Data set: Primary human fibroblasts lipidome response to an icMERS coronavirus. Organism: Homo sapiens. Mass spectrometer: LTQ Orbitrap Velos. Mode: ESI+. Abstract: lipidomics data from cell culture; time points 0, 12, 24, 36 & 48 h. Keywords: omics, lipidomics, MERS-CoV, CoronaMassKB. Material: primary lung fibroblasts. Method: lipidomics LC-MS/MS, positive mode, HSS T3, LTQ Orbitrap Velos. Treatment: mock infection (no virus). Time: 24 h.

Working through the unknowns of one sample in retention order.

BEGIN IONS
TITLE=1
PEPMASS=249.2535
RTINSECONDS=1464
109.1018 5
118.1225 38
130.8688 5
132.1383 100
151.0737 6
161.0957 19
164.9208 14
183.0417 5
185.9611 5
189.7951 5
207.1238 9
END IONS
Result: Small ions: 132.1383 C7H18NO+, 118.1225 C6H16NO+.

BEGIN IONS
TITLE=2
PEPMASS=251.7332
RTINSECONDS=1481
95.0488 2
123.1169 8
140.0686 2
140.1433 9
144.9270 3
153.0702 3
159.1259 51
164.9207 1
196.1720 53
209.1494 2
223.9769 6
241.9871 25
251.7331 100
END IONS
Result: Unassigned.

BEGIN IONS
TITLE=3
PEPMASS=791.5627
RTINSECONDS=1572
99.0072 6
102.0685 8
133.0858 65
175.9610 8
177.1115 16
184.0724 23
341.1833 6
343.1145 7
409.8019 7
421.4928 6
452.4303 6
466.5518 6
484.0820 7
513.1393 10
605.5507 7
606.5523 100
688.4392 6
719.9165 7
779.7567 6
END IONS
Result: Small ions: 133.0858 C6H13O3+, 99.0072 C4H3O3+. Possible markers: 133.0858 (polyethylene glycol unit).

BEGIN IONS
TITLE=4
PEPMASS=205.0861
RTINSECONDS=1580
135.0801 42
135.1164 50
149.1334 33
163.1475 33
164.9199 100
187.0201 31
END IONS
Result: The ion is C12H13O3+. Possibly formed in the source.

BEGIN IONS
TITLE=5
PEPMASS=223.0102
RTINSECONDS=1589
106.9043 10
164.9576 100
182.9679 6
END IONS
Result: Likely inorganic or metal-containing ion.

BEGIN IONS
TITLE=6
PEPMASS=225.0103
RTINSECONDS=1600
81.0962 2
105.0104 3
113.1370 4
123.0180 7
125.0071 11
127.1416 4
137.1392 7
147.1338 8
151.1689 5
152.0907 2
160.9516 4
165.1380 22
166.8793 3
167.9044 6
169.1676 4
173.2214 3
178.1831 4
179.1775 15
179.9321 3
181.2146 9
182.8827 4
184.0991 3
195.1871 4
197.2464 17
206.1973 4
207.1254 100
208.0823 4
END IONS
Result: Small ions: 123.0180 C5H3N2O2+.

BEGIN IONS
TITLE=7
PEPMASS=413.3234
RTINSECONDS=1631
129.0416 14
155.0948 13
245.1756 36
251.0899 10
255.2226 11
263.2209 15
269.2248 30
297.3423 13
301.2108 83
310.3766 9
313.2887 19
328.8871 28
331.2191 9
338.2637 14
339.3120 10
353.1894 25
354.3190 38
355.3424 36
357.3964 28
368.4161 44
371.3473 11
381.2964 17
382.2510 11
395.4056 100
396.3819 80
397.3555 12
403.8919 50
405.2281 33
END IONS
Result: Best ion formula, uncertain: C22H46NaO5+. Another ion of the same compound would help confirm this.

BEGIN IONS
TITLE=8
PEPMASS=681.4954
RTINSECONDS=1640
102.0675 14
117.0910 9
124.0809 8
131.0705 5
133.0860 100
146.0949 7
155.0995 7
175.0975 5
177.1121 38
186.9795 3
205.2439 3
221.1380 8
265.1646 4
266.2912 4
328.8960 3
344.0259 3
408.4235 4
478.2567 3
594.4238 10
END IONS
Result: Small ions: 133.0860 C6H13O3+, 131.0705 C6H11O3+, 117.0910 C6H13O2+. Possible markers: 133.0860 (polyethylene glycol unit).

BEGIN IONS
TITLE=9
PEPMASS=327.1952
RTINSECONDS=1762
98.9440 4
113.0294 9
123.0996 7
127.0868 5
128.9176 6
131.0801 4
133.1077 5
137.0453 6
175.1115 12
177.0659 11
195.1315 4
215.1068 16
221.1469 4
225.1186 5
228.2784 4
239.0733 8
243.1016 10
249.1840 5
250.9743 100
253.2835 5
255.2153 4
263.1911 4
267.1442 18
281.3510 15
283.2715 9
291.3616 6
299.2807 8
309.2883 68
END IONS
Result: The ion is C21H27O3+. A better scan would help confirm this. Much of the strong signal is not assigned to this ion.

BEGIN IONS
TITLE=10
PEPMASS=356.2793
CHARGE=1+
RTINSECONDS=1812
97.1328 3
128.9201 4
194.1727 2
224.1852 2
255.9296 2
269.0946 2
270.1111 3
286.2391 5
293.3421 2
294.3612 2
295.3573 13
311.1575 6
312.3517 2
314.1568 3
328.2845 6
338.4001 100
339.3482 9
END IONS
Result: Best ion formula, uncertain: C20H38NO4+. Much of the strong signal is not assigned to this ion.

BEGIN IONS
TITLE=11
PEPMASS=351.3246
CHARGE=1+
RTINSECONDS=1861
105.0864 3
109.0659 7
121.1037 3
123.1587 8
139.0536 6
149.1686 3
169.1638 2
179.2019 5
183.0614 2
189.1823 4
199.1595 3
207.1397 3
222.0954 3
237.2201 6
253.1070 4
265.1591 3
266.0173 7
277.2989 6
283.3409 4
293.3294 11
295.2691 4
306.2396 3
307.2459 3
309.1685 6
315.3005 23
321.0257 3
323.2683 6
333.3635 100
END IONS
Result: Best ion formula, uncertain: C23H43O2+. A better scan would help confirm this. Much of the strong signal is not assigned to this ion.

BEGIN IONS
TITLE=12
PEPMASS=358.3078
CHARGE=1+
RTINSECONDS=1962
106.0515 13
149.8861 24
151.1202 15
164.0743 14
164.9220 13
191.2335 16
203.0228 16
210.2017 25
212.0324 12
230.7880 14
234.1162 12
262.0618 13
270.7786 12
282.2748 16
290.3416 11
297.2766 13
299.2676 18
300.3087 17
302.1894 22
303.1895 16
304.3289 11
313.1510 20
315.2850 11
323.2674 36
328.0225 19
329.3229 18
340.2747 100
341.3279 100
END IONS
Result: The ion is C22H41NNaO+. Another ion of the same compound would help confirm this.

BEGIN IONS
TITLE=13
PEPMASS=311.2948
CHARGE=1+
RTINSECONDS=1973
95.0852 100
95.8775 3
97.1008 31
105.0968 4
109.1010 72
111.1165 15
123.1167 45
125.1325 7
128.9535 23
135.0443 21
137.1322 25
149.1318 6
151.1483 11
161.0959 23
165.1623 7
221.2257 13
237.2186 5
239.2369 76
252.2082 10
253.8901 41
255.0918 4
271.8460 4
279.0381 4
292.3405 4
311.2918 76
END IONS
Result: Tentative formulas, best first: C20H39O2+, score 0.80. If right, neutral C20H38O2, [M+H]+. Assuming C20H39O2+: fragment formulas: 239.2369 C16H31O+, 221.2257 C16H29+, 151.1483 C11H19+, 149.1318 C11H17+, 137.1322 C10H17+, 125.1325 C9H17+, 123.1167 C9H15+, 111.1165 C8H15+, 109.1010 C8H13+, 97.1008 C7H13+, 95.0852 C7H11+.

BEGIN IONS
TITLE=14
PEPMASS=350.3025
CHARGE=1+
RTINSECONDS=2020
96.1022 13
112.0754 17 C6H10NO+
196.8344 13
261.9430 13
298.8689 13
315.2104 14
320.2923 100 C19H39NNaO+ loss of CH2O
323.9407 13
327.6879 13
342.8993 16
END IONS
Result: C20H41NNaO2+; most likely C20H41NO2 as [M+Na]+. No structure assigned.
Candidates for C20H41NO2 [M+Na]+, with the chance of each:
NAE 18:0, CCCCCCCCCCCCCCCCCC(=O)NCCO, p=0.46
something else, p=0.54

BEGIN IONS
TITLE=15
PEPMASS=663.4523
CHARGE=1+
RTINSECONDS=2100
127.0537 2
128.9529 4
203.8538 2
274.1425 2
439.2019 29 C26H32O4P+
495.2650 100 C30H40O4P+
498.9598 3
517.3458 3
551.3276 82 C34H48O4P+
607.3912 19 C38H56O4P+ loss of C4H8
656.3262 2
END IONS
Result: [M+H]+ of C42H63O4P, probably Tris(2,4-di-tert-butylphenyl)phosphate, CC(C)(C)c1ccc(OP(=O)(Oc2ccc(C(C)(C)C)cc2C(C)(C)C)Oc2ccc(C(C)(C)C)cc2C(C)(C)C)c(C(C)(C)C)c1.
Candidates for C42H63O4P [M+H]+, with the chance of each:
Tris(2,4-di-tert-butylphenyl)phosphate, CC(C)(C)c1ccc(OP(=O)(Oc2ccc(C(C)(C)C)cc2C(C)(C)C)Oc2ccc(C(C)(C)C)cc2C(C)(C)C)c(C(C)(C)C)c1, p=0.80
tris(3,5-ditert-butylphenyl) phosphate, CC(C)(C)c1cc(OP(=O)(Oc2cc(C(C)(C)C)cc(C(C)(C)C)c2)Oc2cc(C(C)(C)C)cc(C(C)(C)C)c2)cc(C(C)(C)C)c1, p=0.04
something else, p=0.16

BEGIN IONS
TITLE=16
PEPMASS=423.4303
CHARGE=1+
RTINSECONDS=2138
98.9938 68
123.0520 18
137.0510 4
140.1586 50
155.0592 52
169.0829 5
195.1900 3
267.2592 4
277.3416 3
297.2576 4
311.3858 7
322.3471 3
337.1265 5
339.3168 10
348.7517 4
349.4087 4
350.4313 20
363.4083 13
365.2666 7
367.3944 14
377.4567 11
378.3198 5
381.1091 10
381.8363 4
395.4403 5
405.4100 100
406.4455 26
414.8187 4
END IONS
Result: Best ion formula, uncertain: C27H55N2O+. A better scan would help confirm this. Much of the strong signal is not assigned to this ion.

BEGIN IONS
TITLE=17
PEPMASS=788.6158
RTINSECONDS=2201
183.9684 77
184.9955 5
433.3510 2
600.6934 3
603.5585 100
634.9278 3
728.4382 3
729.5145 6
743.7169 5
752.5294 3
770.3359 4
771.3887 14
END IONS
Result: Tentatively the lipid PC 36:1 (C44H86NO8P, [M+H]+).

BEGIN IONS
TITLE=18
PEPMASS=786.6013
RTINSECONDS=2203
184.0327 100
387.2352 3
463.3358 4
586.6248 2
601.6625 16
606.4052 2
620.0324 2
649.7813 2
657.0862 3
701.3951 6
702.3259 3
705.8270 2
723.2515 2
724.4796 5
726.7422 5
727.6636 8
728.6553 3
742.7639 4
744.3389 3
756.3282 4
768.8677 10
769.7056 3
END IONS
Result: Best ion formula, uncertain: C44H85NO8P+.

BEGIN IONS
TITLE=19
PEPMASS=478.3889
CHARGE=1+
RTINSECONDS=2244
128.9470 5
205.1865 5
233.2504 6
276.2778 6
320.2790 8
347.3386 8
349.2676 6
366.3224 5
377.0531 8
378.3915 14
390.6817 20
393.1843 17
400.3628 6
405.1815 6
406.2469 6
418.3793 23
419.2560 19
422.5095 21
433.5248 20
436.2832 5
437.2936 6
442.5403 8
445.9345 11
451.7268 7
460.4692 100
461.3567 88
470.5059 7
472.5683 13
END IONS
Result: Best ion formula, uncertain: C29H52NO4+. Much of the strong signal is not assigned to this ion.
